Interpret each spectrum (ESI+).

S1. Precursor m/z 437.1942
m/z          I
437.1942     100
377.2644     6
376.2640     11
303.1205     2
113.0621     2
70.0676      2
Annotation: Best ion formula, uncertain: C24H30NaO6+. A better scan would help confirm this. tR 4.5 min.

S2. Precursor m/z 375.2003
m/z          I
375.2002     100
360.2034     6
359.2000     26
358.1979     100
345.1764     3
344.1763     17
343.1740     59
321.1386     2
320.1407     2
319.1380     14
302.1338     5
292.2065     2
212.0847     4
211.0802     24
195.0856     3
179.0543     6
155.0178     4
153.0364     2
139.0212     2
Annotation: Neutral losses: CH4O to 343.1740, C4H8 to 319.1380. Best ion formula, uncertain: C22H31O3S+. Estimated probability 0.67. tR 4.6 min.
Structure candidates for C22H30O3S [M+H]+, most likely first: Cc1cc(S(=O)c2cc(C)c(O)c(C(C)(C)C)c2)cc(C(C)(C)C)c1O: 0.24 | Cc1cc(O)c(C(C)(C)C)cc1S(=O)c1cc(C(C)(C)C)c(O)cc1C: 0.23 | Cc1cc(O)cc(C(C)(C)C)c1S(=O)c1c(C)cc(O)cc1C(C)(C)C: 0.04 | none of these: 0.49

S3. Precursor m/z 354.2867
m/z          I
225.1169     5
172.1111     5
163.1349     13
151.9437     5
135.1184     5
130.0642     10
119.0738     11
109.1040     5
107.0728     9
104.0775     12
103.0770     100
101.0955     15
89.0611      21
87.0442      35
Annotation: Ion C17H40NO6+, likely [M+NH4]+ of C17H36O6; structure open. A better scan would help confirm this. Estimated probability 0.88. tR 4.7 min.
Structure candidates for C17H36O6 [M+NH4]+, most likely first: CCCCOCCOCCOCOCCOCCOCCCC: 0.38 | none of these: 0.62

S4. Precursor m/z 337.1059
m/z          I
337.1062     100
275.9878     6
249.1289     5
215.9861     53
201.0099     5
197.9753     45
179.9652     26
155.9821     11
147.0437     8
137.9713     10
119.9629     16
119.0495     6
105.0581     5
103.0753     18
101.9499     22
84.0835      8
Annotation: Ion formula C18H18NaO5+; adduct and structure open. This ion alone may not settle the call. Some main peaks are unassigned, so the spectrum may be mixed. tR 4.7 min.

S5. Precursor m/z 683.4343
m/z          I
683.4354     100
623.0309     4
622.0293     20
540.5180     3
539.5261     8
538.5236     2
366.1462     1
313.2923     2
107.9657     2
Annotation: Best ion formula, uncertain: C35H64NaO11+. This ion alone may not settle the call. tR 5.4 min.

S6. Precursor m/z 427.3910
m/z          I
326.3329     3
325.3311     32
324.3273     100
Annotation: [M+H]+ of C25H50N2O3; a weak lead is carboxymethyl-dimethyl-[3-(octadecanoylamino)propyl]azanium, CCCCCCCCCCCCCCCCCC(=O)NCCC[N+](C)(C)CC(=O)[O-] or something close to it. Estimated probability 0.69. tR 5.4 min.
Structure candidates for C25H50N2O3 [M+H]+, most likely first: carboxymethyl-dimethyl-[3-(octadecanoylamino)propyl]azanium, CCCCCCCCCCCCCCCCCC(=O)NCCC[N+](C)(C)CC(=O)[O-]: 0.69 | CC(C)CCCCCCCCCCCCCCC(=O)NCCC[N+](C)(C)CC(=O)[O-]: 0.06 | none of these: 0.25

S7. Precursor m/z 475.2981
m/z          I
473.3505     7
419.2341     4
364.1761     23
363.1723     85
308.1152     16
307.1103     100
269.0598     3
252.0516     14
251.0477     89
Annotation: Ion C28H44O4P+, likely [M+H]+ of C28H43O4P; structure open. A better scan would help confirm this. Estimated probability 0.71. tR 5.7 min.
Structure candidates for C28H43O4P [M+H]+, most likely first: bis(2,4-ditert-butylphenyl) hydrogen phosphate, CC(C)(C)c1ccc(OP(=O)(O)Oc2ccc(C(C)(C)C)cc2C(C)(C)C)c(C(C)(C)C)c1: 0.35 | none of these: 0.65

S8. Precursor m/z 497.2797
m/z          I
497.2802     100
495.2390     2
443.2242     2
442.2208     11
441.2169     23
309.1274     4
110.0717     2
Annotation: Neutral losses: C4H8 to 441.2169. Best ion formula, uncertain: C24H41N4O5S+. A better scan would help confirm this. tR 5.7 min.

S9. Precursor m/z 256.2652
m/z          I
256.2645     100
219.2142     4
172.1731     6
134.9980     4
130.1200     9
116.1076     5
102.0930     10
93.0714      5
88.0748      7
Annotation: Ion formula C16H34NO+; adduct and structure open. A better scan would help confirm this. tR 5.8 min.

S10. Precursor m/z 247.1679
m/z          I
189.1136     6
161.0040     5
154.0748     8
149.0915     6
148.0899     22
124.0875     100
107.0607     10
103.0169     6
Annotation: Best ion formula, uncertain: C12H19N6+. Estimated probability 0.74. tR 6.1 min.

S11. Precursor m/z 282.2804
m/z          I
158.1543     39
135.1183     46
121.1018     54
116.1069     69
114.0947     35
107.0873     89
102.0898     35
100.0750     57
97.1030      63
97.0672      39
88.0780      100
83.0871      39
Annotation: Ion formula C18H36NO+; adduct and structure open. tR 6.3 min.

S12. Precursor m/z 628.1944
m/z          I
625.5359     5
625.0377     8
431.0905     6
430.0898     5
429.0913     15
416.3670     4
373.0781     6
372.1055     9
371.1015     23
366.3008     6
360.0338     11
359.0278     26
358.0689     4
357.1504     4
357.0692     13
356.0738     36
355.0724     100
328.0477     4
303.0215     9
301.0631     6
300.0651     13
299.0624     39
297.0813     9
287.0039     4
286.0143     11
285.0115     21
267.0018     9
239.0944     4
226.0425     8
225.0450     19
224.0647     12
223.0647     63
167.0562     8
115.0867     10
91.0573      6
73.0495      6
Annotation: Reads as siloxane background ion. Estimated probability 0.95. tR 6.5 min.

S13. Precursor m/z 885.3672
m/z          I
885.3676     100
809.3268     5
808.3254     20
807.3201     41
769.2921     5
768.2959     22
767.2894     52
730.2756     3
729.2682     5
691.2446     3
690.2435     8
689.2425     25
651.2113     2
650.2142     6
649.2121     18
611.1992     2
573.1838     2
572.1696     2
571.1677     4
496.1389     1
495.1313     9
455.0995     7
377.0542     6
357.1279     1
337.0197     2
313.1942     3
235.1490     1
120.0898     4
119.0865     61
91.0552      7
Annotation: Neutral losses: C6H6 to 807.3201. Fragments with one fitting formula: 119.0865 C9H11+, 91.0552 C7H7+. Formula: undetermined. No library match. tR 6.6 min.

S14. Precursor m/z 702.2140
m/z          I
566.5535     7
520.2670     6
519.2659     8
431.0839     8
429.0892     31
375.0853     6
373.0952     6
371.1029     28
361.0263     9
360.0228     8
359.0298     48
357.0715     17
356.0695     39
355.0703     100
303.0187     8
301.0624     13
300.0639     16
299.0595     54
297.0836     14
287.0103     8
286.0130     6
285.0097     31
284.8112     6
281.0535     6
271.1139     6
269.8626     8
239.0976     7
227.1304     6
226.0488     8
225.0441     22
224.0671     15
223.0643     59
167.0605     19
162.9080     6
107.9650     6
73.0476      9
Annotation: Reads as siloxane background ion. Estimated probability 0.95. tR 6.9 min.

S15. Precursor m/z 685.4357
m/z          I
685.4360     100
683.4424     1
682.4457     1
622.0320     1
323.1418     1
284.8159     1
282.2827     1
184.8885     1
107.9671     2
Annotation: Reads as siloxane background ion. A better scan would help confirm this. Estimated probability 0.83. tR 7.1 min.

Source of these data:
Instrument: impact HD
Study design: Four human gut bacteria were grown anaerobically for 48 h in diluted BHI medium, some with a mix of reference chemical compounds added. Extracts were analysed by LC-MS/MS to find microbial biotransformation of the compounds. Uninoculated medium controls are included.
Material: culture medium
Extract: methanol-water (1:1)
Setting: anaerobic
Run type: medium control
Medium: diluted BHI
Treatment: reference chemical compound mix
Time: 48 h
Title: Human Gut Bacteria Pilot Biotransformation 48h
